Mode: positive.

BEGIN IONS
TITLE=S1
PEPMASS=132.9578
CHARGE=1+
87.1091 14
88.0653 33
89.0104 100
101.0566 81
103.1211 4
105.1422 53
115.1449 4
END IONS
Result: Likely inorganic or metal-containing ion. A better scan would help confirm this. Confidence 0.71. tR 602 s.

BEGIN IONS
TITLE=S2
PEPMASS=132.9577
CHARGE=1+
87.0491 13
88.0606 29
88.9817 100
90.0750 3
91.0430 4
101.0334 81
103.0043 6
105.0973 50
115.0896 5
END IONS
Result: Likely inorganic or metal-containing ion. A better scan would help confirm this. Confidence 0.75. tR 603 s.

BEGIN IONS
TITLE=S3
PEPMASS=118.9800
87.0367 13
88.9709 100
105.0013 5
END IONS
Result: Likely inorganic or metal-containing ion. A better scan would help confirm this. Confidence 0.78. tR 604 s.

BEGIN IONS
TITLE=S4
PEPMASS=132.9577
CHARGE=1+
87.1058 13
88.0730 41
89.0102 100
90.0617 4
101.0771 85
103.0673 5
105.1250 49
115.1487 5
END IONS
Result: Likely inorganic or metal-containing ion. A better scan would help confirm this. Confidence 0.67. tR 602 s.

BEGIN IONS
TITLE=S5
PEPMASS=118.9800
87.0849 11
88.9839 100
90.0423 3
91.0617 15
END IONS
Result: Likely inorganic or metal-containing ion. A better scan would help confirm this. Confidence 0.78. tR 603 s.

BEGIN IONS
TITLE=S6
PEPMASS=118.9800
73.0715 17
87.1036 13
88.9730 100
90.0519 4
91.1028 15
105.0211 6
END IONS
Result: Likely inorganic or metal-containing ion. A better scan would help confirm this. Confidence 0.78. tR 602 s.

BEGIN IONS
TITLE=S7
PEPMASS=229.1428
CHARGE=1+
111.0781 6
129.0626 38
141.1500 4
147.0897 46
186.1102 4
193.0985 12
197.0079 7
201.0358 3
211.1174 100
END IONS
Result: Best ion formula, uncertain: C12H21O4+. A better scan would help confirm this. Much of the strong signal is not assigned to this ion. tR 603 s.

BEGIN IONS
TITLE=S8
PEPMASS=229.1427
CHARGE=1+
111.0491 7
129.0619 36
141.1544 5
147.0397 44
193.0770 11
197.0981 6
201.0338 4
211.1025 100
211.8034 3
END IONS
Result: Best ion formula, uncertain: C12H21O4+. A better scan would help confirm this. Much of the strong signal is not assigned to this ion. tR 604 s.

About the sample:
Organism or sample type: Homo sapiens
Instrument: LTQ Orbitrap Velos (Thermo Scientific)
This injection: material: maternal plasma
Dataset: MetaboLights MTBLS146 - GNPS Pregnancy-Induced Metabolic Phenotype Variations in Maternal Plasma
Tags: Homo sapiens
